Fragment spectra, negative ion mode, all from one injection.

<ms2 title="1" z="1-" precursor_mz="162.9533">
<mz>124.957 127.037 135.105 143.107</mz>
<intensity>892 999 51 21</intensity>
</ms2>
Reads as inorganic or metal-containing ion. This scan alone may not settle the call. tR 2966 s. Collision energy 35.

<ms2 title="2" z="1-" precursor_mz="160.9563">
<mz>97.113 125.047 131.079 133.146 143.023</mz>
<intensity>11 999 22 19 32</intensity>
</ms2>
Tentative composition C6H3Cl2O-. Possibly formed in the source. Much of the strong signal is not assigned to this ion. tR 2958 s. Collision energy 35.

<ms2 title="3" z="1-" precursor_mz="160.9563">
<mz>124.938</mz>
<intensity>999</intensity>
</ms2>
Tentative composition C6H3Cl2O-. Possibly formed in the source. tR 2961 s. Collision energy 35.

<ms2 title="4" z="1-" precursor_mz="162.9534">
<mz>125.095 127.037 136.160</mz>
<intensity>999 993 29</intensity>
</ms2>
Reads as inorganic or metal-containing ion. This scan alone may not settle the call. tR 2968 s. Collision energy 35.

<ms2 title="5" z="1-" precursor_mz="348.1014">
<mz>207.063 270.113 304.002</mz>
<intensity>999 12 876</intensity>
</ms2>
[M-H]- of C16H19N3O4S; a weak lead is Ampicillin, CC1(C)SC2C(NC(=O)C(N)c3ccccc3)C(=O)N2C1C(=O)O or something close to it. This scan alone may not settle the call. tR 2974 s. Collision energy 35.
Candidates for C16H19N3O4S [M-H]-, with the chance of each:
- Ampicillin, CC1(C)SC2C(NC(=O)C(N)c3ccccc3)C(=O)N2C1C(=O)O 0.56
- CC1(C)SC2CN(NC(=O)Cc3ccccc3)C(=O)N2C1C(=O)O 0.06
- Penicillin T, CC1(C)SC2C(NC(=O)Cc3ccc(N)cc3)C(=O)N2C1C(=O)O 0.06
- cephradine, CC1=C(C(=O)O)N2C(=O)C(NC(=O)C(N)C3=CCC=CC3)C2SC1 0.04
- not listed 0.28

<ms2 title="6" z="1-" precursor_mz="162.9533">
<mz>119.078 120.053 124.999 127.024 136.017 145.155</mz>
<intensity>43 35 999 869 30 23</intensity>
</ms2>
Reads as inorganic or metal-containing ion. This scan alone may not settle the call. tR 2964 s. Collision energy 35.

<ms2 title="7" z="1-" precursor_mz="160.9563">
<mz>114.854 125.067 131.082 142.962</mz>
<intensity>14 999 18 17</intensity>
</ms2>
Tentative composition C6H3Cl2O-. Possibly formed in the source. Much of the strong signal is not assigned to this ion. tR 2967 s. Collision energy 35.

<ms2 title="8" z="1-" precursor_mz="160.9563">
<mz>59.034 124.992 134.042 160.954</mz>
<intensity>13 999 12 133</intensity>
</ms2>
Ion formula C6H3Cl2O-; adduct and structure open. Possibly formed in the source. Much of the strong signal is not assigned to this ion. tR 2974 s. Collision energy 35.

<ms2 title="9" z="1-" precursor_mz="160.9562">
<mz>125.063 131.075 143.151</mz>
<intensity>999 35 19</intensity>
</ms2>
Tentative composition C6H3Cl2O-. Possibly formed in the source. Much of the strong signal is not assigned to this ion. tR 2963 s. Collision energy 35.

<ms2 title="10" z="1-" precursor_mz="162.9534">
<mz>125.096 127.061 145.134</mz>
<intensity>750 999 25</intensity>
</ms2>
Reads as inorganic or metal-containing ion. This scan alone may not settle the call. tR 2971 s. Collision energy 35.

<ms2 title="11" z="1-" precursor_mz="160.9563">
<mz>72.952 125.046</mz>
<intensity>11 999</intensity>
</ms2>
Tentative composition C6H3Cl2O-. Possibly formed in the source. Much of the strong signal is not assigned to this ion. tR 2972 s. Collision energy 35.

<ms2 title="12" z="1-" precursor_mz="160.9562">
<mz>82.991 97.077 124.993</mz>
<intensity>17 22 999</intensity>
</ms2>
Tentative composition C6H3Cl2O-. Possibly formed in the source. Much of the strong signal is not assigned to this ion. tR 2965 s. Collision energy 35.

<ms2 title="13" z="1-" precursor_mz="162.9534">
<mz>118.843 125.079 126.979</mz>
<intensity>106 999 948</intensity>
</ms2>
Reads as inorganic or metal-containing ion. This scan alone may not settle the call. tR 2961 s. Collision energy 35.

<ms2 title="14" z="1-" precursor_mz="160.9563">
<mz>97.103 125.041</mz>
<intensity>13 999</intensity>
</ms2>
Tentative composition C6H3Cl2O-. Possibly formed in the source. Much of the strong signal is not assigned to this ion. tR 2971 s. Collision energy 35.

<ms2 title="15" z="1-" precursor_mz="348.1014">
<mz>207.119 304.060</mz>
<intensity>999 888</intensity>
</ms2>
Tentative composition C16H18N3O4S-. This scan alone may not settle the call. Much of the strong signal is not assigned to this ion. tR 2970 s. Collision energy 35.

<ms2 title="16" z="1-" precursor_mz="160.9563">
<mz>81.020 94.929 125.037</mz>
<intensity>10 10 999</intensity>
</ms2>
Ion formula C6H3Cl2O-; adduct and structure open. Possibly formed in the source. Much of the strong signal is not assigned to this ion. tR 2956 s. Collision energy 35.

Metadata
Listed for the study as a whole: Jatropha curcas, blank sample
Acquired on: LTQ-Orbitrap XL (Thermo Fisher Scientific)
Run details: isolate: KDRI2022_SE15_JC0003; organism: Jatropha curcas; dev stage: stage 3; tissue: fruit
Dataset: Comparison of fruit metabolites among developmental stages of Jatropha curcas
